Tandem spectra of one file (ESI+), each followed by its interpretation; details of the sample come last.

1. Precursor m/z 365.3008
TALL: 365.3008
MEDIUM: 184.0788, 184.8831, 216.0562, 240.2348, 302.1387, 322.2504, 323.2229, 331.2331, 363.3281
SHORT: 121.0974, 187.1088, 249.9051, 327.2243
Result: Tentative composition C21H42NaO3+. This ion alone may not settle the call. RT = 12.3 min

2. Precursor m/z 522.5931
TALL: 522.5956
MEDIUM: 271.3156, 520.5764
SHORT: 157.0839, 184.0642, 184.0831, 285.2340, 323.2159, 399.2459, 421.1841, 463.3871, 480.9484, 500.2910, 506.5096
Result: Tentative composition C36H76N+. A better scan would help confirm this. RT = 12.4 min

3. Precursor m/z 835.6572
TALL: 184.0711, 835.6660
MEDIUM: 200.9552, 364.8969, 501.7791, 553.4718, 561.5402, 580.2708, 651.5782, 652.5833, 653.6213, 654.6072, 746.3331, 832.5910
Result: Tentatively the lipid PS O-39:1 (C45H88NO9P, [M+NH4]+). RT = 12.4 min.
Peak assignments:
  184.0711 C5H15NO4P+
  653.6213 C40H81N2O4+

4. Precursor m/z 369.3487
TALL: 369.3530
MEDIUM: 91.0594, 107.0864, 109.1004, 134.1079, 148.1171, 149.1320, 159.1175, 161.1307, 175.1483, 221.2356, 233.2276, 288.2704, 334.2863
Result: Tentative composition C27H45+. A better scan would help confirm this. RT = 12.4 min

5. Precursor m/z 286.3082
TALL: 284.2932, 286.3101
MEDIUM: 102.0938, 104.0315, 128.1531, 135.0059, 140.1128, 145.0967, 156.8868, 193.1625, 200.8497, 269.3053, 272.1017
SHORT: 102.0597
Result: Tentative composition C18H40NO+. A better scan would help confirm this. RT = 12.5 min

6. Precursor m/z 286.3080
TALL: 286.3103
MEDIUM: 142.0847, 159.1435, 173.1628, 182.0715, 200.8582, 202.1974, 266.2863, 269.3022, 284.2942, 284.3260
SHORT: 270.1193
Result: Tentative composition C18H40NO+. A better scan would help confirm this. RT = 12.5 min

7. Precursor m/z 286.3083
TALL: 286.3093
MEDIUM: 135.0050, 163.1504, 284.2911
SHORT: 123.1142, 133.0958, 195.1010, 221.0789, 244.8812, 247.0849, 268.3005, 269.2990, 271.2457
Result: Tentative composition C18H40NO+. A better scan would help confirm this. RT = 12.5 min

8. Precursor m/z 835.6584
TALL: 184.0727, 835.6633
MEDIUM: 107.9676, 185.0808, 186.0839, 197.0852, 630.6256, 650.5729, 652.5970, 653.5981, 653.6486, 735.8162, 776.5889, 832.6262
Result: Tentatively the lipid PS O-39:1 (C45H88NO9P, [M+NH4]+). RT = 12.6 min.
Peak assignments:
  184.0727 C5H15NO4P+
  185.0808 C9H13O4+
  650.5729 C40H76NO5+

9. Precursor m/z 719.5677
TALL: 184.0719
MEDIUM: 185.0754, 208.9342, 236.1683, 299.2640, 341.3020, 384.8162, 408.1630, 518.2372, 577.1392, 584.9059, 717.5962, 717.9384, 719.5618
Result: Tentative composition C39H80N2O7P+. This ion alone may not settle the call. RT = 12.6 min.
Peak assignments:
  184.0719 C5H15NO4P+
  341.3020 C21H41O3+
  719.5618 C39H80N2O7P+ (precursor)

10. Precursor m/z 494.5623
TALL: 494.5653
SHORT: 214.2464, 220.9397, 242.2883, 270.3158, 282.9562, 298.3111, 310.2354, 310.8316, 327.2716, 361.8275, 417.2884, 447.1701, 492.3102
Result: Tentative composition C34H72N+. A better scan would help confirm this. RT = 12.6 min

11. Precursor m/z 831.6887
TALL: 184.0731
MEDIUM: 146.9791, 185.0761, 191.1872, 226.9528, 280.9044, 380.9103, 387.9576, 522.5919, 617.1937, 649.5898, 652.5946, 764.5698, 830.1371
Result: Tentative composition C47H96N2O7P+. A better scan would help confirm this. RT = 12.6 min

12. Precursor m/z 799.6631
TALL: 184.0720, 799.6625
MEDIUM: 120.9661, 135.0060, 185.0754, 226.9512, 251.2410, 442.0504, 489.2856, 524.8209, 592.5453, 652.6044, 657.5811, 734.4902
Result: Tentative composition C46H92N2O6P+. A better scan would help confirm this. RT = 12.6 min

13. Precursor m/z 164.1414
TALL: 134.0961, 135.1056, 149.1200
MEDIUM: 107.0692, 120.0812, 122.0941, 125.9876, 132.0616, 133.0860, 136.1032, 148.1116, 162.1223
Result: Losses from the precursor: C3H6 to 122.0941. By mass alone: 107.0692 C4H11O3+. RT = 12.9 min

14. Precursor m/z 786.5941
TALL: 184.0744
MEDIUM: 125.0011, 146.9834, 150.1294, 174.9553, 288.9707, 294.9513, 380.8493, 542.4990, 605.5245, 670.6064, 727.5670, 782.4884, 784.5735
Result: Tentative composition C44H85NO8P+. A better scan would help confirm this. RT = 12.9 min.
Peak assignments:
  125.0011 C2H6O4P+
  146.9834 C4H4O4P+
  727.5670 C42H80O7P+ (C2H5NO lost)

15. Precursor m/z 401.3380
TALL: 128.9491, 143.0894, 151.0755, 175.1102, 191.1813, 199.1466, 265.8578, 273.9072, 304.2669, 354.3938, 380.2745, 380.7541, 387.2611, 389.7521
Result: Tentative composition C27H45O2+. A better scan would help confirm this. Some main peaks are unassigned, so the spectrum may be mixed. RT = 13.0 min

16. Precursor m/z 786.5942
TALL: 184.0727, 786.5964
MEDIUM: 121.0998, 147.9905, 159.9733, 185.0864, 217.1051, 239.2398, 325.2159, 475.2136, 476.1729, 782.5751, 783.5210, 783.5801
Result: Tentative composition C44H85NO8P+. A better scan would help confirm this. RT = 13.0 min.
Peak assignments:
  121.0998 C9H13+
  184.0727 C5H15NO4P+
  217.1051 C10H17O5+
  786.5964 C44H85NO8P+ (precursor)

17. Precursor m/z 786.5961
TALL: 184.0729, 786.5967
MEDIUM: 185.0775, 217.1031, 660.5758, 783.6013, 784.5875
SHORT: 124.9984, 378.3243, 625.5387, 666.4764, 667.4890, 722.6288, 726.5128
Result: Tentative composition C44H85NO8P+. RT = 13.1 min.
Peak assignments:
  124.9984 C2H6O4P+
  184.0729 C5H15NO4P+
  217.1031 C17H13+
  786.5967 C44H85NO8P+ (precursor)

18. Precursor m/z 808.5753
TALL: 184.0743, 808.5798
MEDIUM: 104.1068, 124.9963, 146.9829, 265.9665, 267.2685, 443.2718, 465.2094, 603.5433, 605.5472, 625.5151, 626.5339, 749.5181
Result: By mass alone: 104.1068 C5H14NO+. RT = 13.2 min

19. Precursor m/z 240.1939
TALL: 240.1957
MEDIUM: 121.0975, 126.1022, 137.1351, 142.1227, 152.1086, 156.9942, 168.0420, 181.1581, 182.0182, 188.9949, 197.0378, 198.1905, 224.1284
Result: Tentative composition C14H26NO2+. A better scan would help confirm this. RT = 13.3 min

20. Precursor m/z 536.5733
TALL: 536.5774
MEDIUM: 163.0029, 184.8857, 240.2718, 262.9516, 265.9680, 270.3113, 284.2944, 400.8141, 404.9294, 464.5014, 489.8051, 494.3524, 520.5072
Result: Tentative composition C36H74NO+. The call may need more than this one scan. RT = 13.4 min

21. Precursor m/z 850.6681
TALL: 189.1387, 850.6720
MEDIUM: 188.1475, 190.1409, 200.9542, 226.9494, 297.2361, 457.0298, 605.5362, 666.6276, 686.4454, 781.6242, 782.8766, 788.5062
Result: Tentative composition C48H93NNaO9+. This ion alone may not settle the call. Some main peaks are unassigned, so the spectrum may be mixed. RT = 13.5 min

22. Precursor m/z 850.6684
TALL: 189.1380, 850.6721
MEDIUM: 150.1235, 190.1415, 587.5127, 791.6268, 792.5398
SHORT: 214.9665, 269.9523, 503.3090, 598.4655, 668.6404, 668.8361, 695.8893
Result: Tentative composition C48H93NNaO9+. This ion alone may not settle the call. Some main peaks are unassigned, so the spectrum may be mixed. RT = 13.6 min

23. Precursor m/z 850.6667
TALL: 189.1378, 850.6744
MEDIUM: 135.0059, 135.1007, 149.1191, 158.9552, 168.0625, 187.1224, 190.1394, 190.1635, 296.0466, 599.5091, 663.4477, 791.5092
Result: Tentatively the lipid HexCer 42:1;O3 (C48H93NO9, [M+Na]+). This ion alone may not settle the call. RT = 13.6 min.
Peak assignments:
  135.1007 C6H15O3+
  158.9552 C2NaO7+
  168.0625 C6H11NNaO3+
  850.6744 C48H93NNaO9+ (precursor)

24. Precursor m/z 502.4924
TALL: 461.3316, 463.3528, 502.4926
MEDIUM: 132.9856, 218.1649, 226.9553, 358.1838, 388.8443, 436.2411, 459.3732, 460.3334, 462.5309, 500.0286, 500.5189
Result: Tentative composition C32H65NNaO+. This ion alone may not settle the call. Some main peaks are unassigned, so the spectrum may be mixed. RT = 13.7 min

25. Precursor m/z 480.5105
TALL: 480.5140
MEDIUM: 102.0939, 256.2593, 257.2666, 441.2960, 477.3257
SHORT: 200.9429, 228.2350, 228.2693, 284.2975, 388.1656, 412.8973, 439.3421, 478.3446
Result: Tentative composition C32H66NO+. A better scan would help confirm this. RT = 13.7 min

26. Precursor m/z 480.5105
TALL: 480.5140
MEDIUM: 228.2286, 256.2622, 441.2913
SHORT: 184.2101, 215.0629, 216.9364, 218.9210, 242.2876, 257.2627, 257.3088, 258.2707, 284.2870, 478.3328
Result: Tentative composition C32H66NO+. A better scan would help confirm this. RT = 13.7 min

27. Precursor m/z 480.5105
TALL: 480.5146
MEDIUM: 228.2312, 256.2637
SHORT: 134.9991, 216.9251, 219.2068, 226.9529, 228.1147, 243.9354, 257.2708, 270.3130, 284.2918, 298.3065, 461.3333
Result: Tentative composition C32H66NO+. A better scan would help confirm this. RT = 13.7 min.
Peak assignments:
  228.2312 C14H30NO+
  256.2637 C16H34NO+
  270.3130 C18H40N+
  284.2918 C18H38NO+
  298.3065 C19H40NO+
  480.5146 C32H66NO+ (precursor)
Structure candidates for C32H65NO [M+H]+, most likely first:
  N-hexadecylhexadecanamide, CCCCCCCCCCCCCCCCNC(=O)CCCCCCCCCCCCCCC, p=0.24
  N-octadecyltetradecanamide, CCCCCCCCCCCCCCCCCCNC(=O)CCCCCCCCCCCCC, p=0.09
  other, p=0.67

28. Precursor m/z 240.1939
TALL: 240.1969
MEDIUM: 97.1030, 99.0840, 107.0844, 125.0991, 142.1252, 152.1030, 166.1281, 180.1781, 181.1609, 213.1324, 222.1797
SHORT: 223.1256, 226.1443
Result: Tentative composition C14H26NO2+. A better scan would help confirm this. RT = 13.8 min

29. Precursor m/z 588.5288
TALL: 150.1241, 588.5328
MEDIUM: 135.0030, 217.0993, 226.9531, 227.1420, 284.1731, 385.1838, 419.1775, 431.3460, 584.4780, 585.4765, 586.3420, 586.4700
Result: Composition C36H71NNaO3+; not identified further. This ion alone may not settle the call. RT = 13.8 min

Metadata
Species: Actinomyces bovis
Acquired on: maXis
This injection: material: biofilm extract
Study: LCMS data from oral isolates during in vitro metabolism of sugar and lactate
